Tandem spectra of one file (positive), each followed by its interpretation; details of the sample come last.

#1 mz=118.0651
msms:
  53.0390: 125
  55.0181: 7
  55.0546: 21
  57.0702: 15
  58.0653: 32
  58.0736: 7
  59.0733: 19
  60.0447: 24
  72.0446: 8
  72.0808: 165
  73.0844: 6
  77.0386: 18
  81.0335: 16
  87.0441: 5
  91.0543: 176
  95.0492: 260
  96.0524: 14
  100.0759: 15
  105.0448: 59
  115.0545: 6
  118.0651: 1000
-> Ion formula probably C8H8N+. RT = 287 s

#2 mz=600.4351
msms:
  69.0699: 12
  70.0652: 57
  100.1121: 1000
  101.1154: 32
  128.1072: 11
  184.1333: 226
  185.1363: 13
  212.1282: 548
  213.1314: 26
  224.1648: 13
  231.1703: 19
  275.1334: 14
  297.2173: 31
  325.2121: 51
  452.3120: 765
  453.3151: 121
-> Ion C30H58N5O7+, likely [M+NH4]+ of C30H54N4O7; structure open. (p = 0.89). RT = 288 s.
Annotated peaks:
- 452.3120 C24H42N3O5+ loss of C6H16N2O2
- 325.2121 C17H29N2O4+
- 212.1282 C11H18NO3+
- 184.1333 C10H18NO2+
- 100.1121 C6H14N+
- 70.0652 C4H8N+

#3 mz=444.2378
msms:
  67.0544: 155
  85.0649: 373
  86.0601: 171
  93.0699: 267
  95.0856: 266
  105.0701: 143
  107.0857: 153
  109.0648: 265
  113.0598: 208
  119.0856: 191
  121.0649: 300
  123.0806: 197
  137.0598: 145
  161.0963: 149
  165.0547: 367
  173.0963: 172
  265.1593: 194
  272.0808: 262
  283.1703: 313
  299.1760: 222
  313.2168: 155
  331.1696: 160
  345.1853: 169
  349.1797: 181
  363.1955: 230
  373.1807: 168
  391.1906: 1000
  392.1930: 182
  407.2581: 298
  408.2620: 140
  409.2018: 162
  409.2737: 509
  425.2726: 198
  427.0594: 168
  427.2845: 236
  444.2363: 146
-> Ion formula probably C25H34NO6+. (p = 0.83). RT = 287 s.
Annotated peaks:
- 444.2363 precursor
- 409.2018 C25H29O5+ loss of H2O + NH3
- 391.1906 C25H27O4+ loss of 2 H2O + NH3
- 373.1807 C25H25O3+ loss of H9NO3
- 363.1955 C24H27O3+ loss of CH7NO3
- 349.1797 C23H25O3+ loss of C2H9NO3
- 345.1853 C24H25O2+ loss of CH9NO4
- 331.1696 C23H23O2+ loss of C2H11NO4
- 313.2168 C21H29O2+ loss of C4H5NO4
- 283.1703 C19H23O2+ loss of C6H11NO4
- 265.1593 C19H21O+ loss of C6H13NO5
- 173.0963 C12H13O+
- 165.0547 C9H9O3+
- 161.0963 C11H13O+
- 137.0598 C8H9O2+
- 123.0806 C8H11O+
- 121.0649 C8H9O+
- 119.0856 C9H11+
- 113.0598 C6H9O2+
- 109.0648 C7H9O+
- 107.0857 C8H11+
- 105.0701 C8H9+
- 95.0856 C7H11+
- 93.0699 C7H9+
- 85.0649 C5H9O+
- 67.0544 C5H7+

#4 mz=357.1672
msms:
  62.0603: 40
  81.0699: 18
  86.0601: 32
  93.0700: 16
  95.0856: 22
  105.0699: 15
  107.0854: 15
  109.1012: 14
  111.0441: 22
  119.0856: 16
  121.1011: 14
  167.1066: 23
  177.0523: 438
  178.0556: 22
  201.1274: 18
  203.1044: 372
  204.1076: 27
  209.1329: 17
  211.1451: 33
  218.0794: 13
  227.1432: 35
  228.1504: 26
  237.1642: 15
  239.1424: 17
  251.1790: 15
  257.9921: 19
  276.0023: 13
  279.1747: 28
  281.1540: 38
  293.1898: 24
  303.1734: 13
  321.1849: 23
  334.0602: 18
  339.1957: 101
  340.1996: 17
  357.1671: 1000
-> Ion C19H26NaO5+, likely [M+Na]+ of C19H26O5; structure open. (p = 0.84). RT = 287 s.
Annotated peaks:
- 357.1671 precursor
- 281.1540 C19H21O2+ loss of H5NaO3
- 227.1432 C16H19O+ loss of C3H7NaO4
- 203.1044 C11H16NaO2+ loss of C8H10O3
- 201.1274 C14H17O+ loss of C5H9NaO4
- 177.0523 C8H10NaO3+ loss of C11H16O2
- 167.1066 C10H15O2+ loss of C9H11NaO3
- 111.0441 C6H7O2+
- 95.0856 C7H11+
- 81.0699 C6H9+

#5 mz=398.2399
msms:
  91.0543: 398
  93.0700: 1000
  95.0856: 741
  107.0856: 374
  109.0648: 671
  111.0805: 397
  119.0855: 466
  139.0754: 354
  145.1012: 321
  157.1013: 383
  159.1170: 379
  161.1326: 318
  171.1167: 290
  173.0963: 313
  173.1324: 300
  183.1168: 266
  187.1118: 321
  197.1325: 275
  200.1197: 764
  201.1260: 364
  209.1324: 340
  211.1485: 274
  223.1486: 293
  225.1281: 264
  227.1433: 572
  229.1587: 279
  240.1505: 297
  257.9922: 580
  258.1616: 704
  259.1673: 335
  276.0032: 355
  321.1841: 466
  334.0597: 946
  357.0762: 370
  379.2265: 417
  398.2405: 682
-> Ion formula probably C25H33O4+. The selected precursor is its M+1 isotope peak. (p = 0.56). RT = 289 s

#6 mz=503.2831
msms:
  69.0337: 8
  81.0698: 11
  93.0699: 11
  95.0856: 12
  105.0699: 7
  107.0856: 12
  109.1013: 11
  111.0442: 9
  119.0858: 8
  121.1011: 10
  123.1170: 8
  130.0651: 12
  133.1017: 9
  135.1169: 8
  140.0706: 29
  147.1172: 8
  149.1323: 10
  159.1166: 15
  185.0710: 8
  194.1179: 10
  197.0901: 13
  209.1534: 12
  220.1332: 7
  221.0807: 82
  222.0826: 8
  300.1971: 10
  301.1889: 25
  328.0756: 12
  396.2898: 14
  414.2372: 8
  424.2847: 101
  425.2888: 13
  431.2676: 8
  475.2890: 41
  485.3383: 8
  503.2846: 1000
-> Ion C24H40N4NaO6+, likely [M+Na]+ of C24H40N4O6; structure open. Another ion of the same compound would help confirm this. (p = 0.91). RT = 288 s.
Annotated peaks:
- 503.2846 precursor
- 475.2890 C23H40N4NaO5+ loss of CO
- 414.2372 C21H33N3NaO4+ loss of C3H7NO2
- 301.1889 C16H26N2NaO2+
- 220.1332 C13H18NO2+
- 209.1534 C13H21O2+
- 197.0901 C7H14N2NaO3+
- 194.1179 C11H16NO2+
- 185.0710 C11H9N2O+
- 159.1166 C12H15+
- 149.1323 C11H17+
- 147.1172 C11H15+
- 140.0706 C7H10NO2+
- 135.1169 C10H15+
- 133.1017 C10H13+
- 130.0651 C9H8N+
- 123.1170 C9H15+
- 119.0858 C9H11+
- 111.0442 C6H7O2+
- 109.1013 C8H13+
- 107.0856 C8H11+
- 105.0699 C8H9+
- 95.0856 C7H11+
- 93.0699 C7H9+
- 81.0698 C6H9+
- 69.0337 C4H5O+

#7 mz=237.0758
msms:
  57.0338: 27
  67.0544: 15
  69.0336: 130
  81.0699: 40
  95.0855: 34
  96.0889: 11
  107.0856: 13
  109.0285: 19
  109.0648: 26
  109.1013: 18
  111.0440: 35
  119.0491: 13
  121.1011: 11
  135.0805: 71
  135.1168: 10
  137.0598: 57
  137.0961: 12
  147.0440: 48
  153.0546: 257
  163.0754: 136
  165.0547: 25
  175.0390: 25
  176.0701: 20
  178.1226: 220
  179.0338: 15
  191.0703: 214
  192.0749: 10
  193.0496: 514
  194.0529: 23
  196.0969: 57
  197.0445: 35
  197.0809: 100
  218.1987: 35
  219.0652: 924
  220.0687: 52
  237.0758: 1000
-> Tentatively Radicinin, CC=Cc1cc2c(c(=O)o1)C(=O)C(O)C(C)O2 or a related isomer (C12H12O5, [M+H]+). (p = 0.51). RT = 289 s.
Annotated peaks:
- 237.0758 precursor
- 219.0652 C12H11O4+ loss of H2O
- 193.0496 C10H9O4+ loss of C2H4O
- 191.0703 C11H11O3+ loss of CH2O2
- 163.0754 C10H11O2+ loss of C2H2O3
- 153.0546 C8H9O3+ loss of C4H4O2
- 147.0440 C9H7O2+ loss of C3H6O3
- 137.0598 C8H9O2+ loss of C4H4O3
- 135.0805 C9H11O+ loss of C3H2O4
- 81.0699 C6H9+ loss of C6H4O5
- 69.0336 C4H5O+ loss of C8H8O4
Chance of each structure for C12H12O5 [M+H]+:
- 0.47 Radicinin, CC=Cc1cc2c(c(=O)o1)C(=O)C(O)C(C)O2
- 0.12 CC=Cc1cc2c(c(=O)o1)C(=O)C(O)(CC)O2
- 0.41 not listed

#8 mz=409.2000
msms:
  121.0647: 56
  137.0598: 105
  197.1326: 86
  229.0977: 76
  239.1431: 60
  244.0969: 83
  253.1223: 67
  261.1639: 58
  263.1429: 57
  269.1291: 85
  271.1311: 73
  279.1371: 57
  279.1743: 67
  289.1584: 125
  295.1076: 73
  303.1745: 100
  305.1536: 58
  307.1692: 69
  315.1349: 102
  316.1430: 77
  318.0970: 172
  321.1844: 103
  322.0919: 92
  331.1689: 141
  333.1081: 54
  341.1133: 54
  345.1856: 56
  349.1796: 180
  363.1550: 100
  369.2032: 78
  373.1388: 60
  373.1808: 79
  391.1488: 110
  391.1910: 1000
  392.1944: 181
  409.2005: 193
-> Ion C25H29O5+, likely [M+H]+ of C25H28O5; structure open. A better scan would help confirm this. (p = 0.73). RT = 287 s.
Annotated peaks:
- 409.2005 precursor
- 391.1910 C25H27O4+ loss of H2O
- 373.1808 C25H25O3+ loss of 2 H2O
- 349.1796 C23H25O3+ loss of C2H4O2
- 345.1856 C24H25O2+ loss of CH2O2 + H2O
- 331.1689 C23H23O2+ loss of C2H6O3
- 321.1844 C22H25O2+ loss of C3H4O3
- 307.1692 C21H23O2+ loss of C4H6O3
- 305.1536 C21H21O2+ loss of C4H8O3
- 303.1745 C22H23O+ loss of C3H6O4
- 289.1584 C21H21O+ loss of C4H8O4
- 279.1743 C20H23O+ loss of C5H6O4
- 279.1371 C19H19O2+ loss of C6H10O3
- 263.1429 C19H19O+ loss of C6H10O4
- 261.1639 C20H21+ loss of C5H8O5
- 253.1223 C17H17O2+ loss of C8H12O3
- 239.1431 C17H19O+ loss of C8H10O4
- 197.1326 C15H17+
- 137.0598 C8H9O2+
- 121.0647 C8H9O+

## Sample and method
Organism or sample type: Alternaria
Instrument: Q Exactive
Sample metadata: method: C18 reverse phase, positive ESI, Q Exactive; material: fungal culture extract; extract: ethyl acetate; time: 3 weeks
Study: Chemical and Genetic Fungal Diversity
Accession: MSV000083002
